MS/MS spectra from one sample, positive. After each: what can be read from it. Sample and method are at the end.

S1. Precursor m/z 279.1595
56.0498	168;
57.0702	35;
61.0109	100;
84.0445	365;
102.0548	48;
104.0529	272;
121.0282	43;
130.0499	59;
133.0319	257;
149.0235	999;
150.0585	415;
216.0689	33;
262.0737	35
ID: [M+H]+ of C16H22O4; probably Dibutyl phthalate, CCCCOC(=O)c1ccccc1C(=O)OCCCC or a near isomer. Some main peaks are unassigned, so the spectrum may be mixed. RT = 86 s

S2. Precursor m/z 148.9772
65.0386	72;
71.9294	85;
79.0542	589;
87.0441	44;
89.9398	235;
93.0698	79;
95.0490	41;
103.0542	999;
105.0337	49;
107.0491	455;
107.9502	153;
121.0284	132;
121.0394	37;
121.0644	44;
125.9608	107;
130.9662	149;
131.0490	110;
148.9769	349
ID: Reads as iron adduct ion (FeC2H7NO3+). (p = 0.97). RT = 99 s

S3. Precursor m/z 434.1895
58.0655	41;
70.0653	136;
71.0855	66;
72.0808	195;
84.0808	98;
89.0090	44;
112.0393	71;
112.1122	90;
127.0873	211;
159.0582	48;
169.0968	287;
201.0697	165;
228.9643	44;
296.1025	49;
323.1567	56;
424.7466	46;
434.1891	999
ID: Best ion formula, uncertain: C17H32N5O4S2+. (p = 0.64). RT = 70 s.
Fragment ions: m/z 58.0655 C3H8N+; m/z 70.0653 C4H8N+; m/z 71.0855 C5H11+; m/z 72.0808 C4H10N+; m/z 84.0808 C5H10N+; m/z 112.0393 C5H6NO2+; m/z 112.1122 C7H14N+; m/z 127.0873 C6H11N2O+; m/z 159.0582 C6H11N2OS+; m/z 169.0968 C8H13N2O2+; m/z 296.1025 C14H20N2OS2+•; m/z 323.1567 C12H27N4O2S2+; m/z 434.1891 precursor

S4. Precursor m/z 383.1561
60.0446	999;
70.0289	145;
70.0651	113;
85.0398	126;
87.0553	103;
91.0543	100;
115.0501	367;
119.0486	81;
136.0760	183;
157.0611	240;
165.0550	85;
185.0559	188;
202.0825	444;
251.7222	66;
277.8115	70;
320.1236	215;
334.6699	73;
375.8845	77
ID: Tentatively Ser-Asn-Tyr, NC(=O)CC(NC(=O)C(N)CO)C(=O)NC(Cc1ccc(O)cc1)C(=O)O or a related isomer (C16H22N4O7, [M+H]+). (p = 0.63). RT = 68 s.
Possible structures for C16H22N4O7 [M+H]+ (probability): Ser-Asn-Tyr, NC(=O)CC(NC(=O)C(N)CO)C(=O)NC(Cc1ccc(O)cc1)C(=O)O: 0.63; none of these: 0.37
Fragment ions: m/z 60.0446 C2H6NO+; m/z 70.0289 C3H4NO+; m/z 70.0651 C4H8N+; m/z 85.0398 C3H5N2O+; m/z 87.0553 C3H7N2O+; m/z 91.0543 C7H7+; m/z 115.0501 C4H7N2O2+; m/z 119.0486 C8H7O+; m/z 136.0760 C8H10NO+; m/z 157.0611 C6H9N2O3+; m/z 165.0550 C9H9O3+; m/z 185.0559 C7H9N2O4+; m/z 202.0825 C7H12N3O4+; m/z 320.1236 C15H18N3O5+ loss of CH5NO2

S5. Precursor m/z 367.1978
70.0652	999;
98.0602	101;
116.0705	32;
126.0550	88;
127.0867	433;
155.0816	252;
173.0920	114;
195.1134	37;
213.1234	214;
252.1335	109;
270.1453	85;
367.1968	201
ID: Tentatively NCC(=O)N1CCCC1C(=O)N1CCCC1C(=O)N1CCCC1C(=O)O or a related isomer (C17H26N4O5, [M+H]+). Likely class: Polypeptides. (p = 0.64). RT = 70 s.
Possible structures for C17H26N4O5 [M+H]+ (probability): NCC(=O)N1CCCC1C(=O)N1CCCC1C(=O)N1CCCC1C(=O)O: 0.64; none of these: 0.36
Fragment ions: m/z 70.0652 C4H8N+; m/z 98.0602 C5H8NO+; m/z 126.0550 C6H8NO2+; m/z 127.0867 C6H11N2O+; m/z 155.0816 C7H11N2O2+; m/z 173.0920 C7H13N2O3+; m/z 213.1234 C10H17N2O3+; m/z 252.1335 C12H18N3O3+; m/z 270.1453 C12H20N3O4+ loss of C5H7NO; m/z 367.1968 precursor

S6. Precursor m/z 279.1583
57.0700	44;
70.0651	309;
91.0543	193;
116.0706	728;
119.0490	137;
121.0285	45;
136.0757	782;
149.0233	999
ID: Candidate ion formulas, none certain: C10H24N4O3P+ (90% of fragment height). If right, neutral C10H23N4O3P, [M+H]+. Under C10H24N4O3P+: main product ions: 91.0543 C7H7+, 70.0651 C4H8N+, 57.0700 C4H9+. RT = 136 s

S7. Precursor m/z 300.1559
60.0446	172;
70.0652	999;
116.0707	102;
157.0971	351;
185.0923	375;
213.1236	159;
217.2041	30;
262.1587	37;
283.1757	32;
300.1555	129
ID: [M+H]+ of C13H21N3O5; probably Ser-Pro-Pro, NC(CO)C(=O)N1CCCC1C(=O)N1CCCC1C(=O)O or a near isomer. Likely class: Polypeptides. (p = 0.74). RT = 68 s.
Possible structures for C13H21N3O5 [M+H]+ (probability): Ser-Pro-Pro, NC(CO)C(=O)N1CCCC1C(=O)N1CCCC1C(=O)O: 0.74; none of these: 0.26
Fragment ions: m/z 60.0446 C2H6NO+; m/z 70.0652 C4H8N+; m/z 116.0707 C5H10NO2+; m/z 157.0971 C7H13N2O2+; m/z 185.0923 C8H13N2O3+; m/z 213.1236 C10H17N2O3+ loss of C3H5NO2; m/z 300.1555 precursor

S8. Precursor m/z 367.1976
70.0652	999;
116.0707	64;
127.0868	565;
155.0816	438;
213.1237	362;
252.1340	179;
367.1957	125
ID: Tentatively NCC(=O)N1CCCC1C(=O)N1CCCC1C(=O)N1CCCC1C(=O)O or a related isomer (C17H26N4O5, [M+H]+). (p = 0.65). RT = 97 s.
Possible structures for C17H26N4O5 [M+H]+ (probability): NCC(=O)N1CCCC1C(=O)N1CCCC1C(=O)N1CCCC1C(=O)O: 0.65; none of these: 0.35
Fragment ions: m/z 70.0652 C4H8N+; m/z 116.0707 C5H10NO2+; m/z 127.0868 C6H11N2O+; m/z 155.0816 C7H11N2O2+; m/z 213.1237 C10H17N2O3+; m/z 252.1340 C12H18N3O3+; m/z 367.1957 precursor

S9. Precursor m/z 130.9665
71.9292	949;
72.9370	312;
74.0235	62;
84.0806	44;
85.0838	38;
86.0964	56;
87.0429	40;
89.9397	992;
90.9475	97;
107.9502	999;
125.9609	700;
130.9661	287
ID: Likely inorganic or metal-containing ion. (p = 0.80). RT = 108 s

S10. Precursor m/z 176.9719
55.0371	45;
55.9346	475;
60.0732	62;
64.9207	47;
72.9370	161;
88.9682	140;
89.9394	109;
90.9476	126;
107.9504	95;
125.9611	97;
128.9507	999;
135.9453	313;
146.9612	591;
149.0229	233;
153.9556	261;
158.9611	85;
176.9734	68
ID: Likely inorganic or metal-containing ion. (p = 0.80). RT = 148 s

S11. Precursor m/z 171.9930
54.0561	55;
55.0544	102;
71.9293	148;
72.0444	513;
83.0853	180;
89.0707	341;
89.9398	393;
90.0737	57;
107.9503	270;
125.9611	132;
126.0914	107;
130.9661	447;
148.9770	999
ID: Likely inorganic or metal-containing ion. (p = 0.80). RT = 105 s

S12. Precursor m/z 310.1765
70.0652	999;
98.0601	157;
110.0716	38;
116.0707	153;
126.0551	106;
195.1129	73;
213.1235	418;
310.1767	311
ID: [M+H]+ of C15H23N3O4; probably Pro-Pro-Pro, O=C(O)C1CCCN1C(=O)C1CCCN1C(=O)C1CCCN1 or a near isomer. Likely class: Polypeptides. (p = 0.79). RT = 80 s.
Possible structures for C15H23N3O4 [M+H]+ (probability): Pro-Pro-Pro, O=C(O)C1CCCN1C(=O)C1CCCN1C(=O)C1CCCN1: 0.79; none of these: 0.21
Fragment ions: m/z 70.0652 C4H8N+; m/z 98.0601 C5H8NO+; m/z 116.0707 C5H10NO2+; m/z 126.0551 C6H8NO2+; m/z 195.1129 C10H15N2O2+; m/z 213.1235 C10H17N2O3+ loss of C5H7NO; m/z 310.1767 precursor

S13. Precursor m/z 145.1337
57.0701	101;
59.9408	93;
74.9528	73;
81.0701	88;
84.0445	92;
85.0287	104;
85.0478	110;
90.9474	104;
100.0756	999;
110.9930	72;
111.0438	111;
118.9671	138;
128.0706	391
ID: Ion C7H17N2O+, likely [M+H]+ of C7H16N2O; structure open. (p = 0.77). RT = 104 s.
Fragment ions: m/z 57.0701 C4H9+ loss of C3H8N2O; m/z 81.0701 C6H9+ loss of CH8N2O; m/z 100.0756 C5H10NO+ loss of C2H7N

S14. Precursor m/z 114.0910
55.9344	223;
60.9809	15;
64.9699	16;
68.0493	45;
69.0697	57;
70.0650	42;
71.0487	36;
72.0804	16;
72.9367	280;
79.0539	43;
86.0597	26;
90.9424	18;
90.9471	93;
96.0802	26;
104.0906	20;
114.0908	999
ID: Ion C6H12NO+, likely [M+H]+ of C6H11NO; structure open. RT = 125 s

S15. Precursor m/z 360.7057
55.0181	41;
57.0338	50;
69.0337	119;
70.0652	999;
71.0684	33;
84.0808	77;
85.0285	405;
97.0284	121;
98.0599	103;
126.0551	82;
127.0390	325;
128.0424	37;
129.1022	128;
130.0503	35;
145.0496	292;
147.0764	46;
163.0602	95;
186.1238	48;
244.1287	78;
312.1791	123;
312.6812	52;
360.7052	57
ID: Small ions: 145.0496 C6H9O4+, 129.1022 C6H13N2O+, 127.0390 C6H7O3+, 126.0551 C6H8NO2+, 98.0599 C5H8NO+, 97.0284 C5H5O2+, 85.0285 C4H5O2+, 84.0808 C5H10N+, 70.0652 C4H8N+, 69.0337 C4H5O+, 57.0338 C3H5O+. Often a marker: 70.0652 (proline immonium); isomers are possible. RT = 72 s

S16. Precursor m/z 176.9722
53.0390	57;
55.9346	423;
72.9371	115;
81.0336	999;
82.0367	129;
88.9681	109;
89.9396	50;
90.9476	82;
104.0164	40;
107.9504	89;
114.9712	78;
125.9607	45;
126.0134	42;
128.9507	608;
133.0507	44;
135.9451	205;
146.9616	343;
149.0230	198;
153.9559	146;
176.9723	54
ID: Likely inorganic or metal-containing ion. (p = 0.80). RT = 108 s

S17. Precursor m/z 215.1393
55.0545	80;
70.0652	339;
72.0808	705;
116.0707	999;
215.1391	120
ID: [M+H]+ of C10H18N2O3; probably Valylproline, CC(C)C(N)C(=O)N1CCCC1C(=O)O or a near isomer. Likely class: Carboxylic acids and derivatives. (p = 0.77). RT = 81 s.
Possible structures for C10H18N2O3 [M+H]+ (probability): Valylproline, CC(C)C(N)C(=O)N1CCCC1C(=O)O: 0.77; none of these: 0.23
Fragment ions: m/z 55.0545 C4H7+; m/z 70.0652 C4H8N+; m/z 72.0808 C4H10N+; m/z 116.0707 C5H10NO2+ loss of C5H9NO; m/z 215.1391 precursor

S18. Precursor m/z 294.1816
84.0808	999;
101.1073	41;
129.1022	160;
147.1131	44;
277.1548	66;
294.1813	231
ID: Tentatively Lysylphenylalanine, NCCCCC(N)C(=O)NC(Cc1ccccc1)C(=O)O or a related isomer (C15H23N3O3, [M+H]+). (p = 0.59). RT = 69 s.
Possible structures for C15H23N3O3 [M+H]+ (probability): Lysylphenylalanine, NCCCCC(N)C(=O)NC(Cc1ccccc1)C(=O)O: 0.59; phenylalanyllysine, NCCCCC(NC(=O)C(N)Cc1ccccc1)C(=O)O: 0.06; none of these: 0.35
Fragment ions: m/z 84.0808 C5H10N+; m/z 101.1073 C5H13N2+; m/z 129.1022 C6H13N2O+; m/z 147.1131 C6H15N2O2+; m/z 277.1548 C15H21N2O3+ loss of NH3; m/z 294.1813 precursor

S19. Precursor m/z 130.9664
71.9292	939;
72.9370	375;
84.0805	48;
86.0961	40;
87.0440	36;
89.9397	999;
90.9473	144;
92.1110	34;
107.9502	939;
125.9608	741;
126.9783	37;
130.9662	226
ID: Likely inorganic or metal-containing ion. (p = 0.80). RT = 138 s

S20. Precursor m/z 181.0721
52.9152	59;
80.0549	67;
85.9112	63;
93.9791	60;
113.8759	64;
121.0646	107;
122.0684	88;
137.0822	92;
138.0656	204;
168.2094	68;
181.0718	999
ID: [M+H]+ of C7H8N4O2; best candidate, uncertain: Theobromine, Cn1cnc2c1c(=O)[nH]c(=O)n2C. RT = 130 s

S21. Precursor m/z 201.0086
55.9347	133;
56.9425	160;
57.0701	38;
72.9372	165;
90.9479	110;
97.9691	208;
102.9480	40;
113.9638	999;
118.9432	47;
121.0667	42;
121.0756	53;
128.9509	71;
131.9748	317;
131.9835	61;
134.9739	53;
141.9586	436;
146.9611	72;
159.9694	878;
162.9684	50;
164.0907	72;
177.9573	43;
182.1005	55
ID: Likely inorganic or metal-containing ion. (p = 0.80). RT = 85 s

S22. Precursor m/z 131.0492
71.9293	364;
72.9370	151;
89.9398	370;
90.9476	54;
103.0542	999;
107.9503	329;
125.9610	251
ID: The ion is C9H7O+. Some main peaks are unassigned, so the spectrum may be mixed. RT = 99 s

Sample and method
Organism: Homo sapiens
MS platform: Q Exactive
This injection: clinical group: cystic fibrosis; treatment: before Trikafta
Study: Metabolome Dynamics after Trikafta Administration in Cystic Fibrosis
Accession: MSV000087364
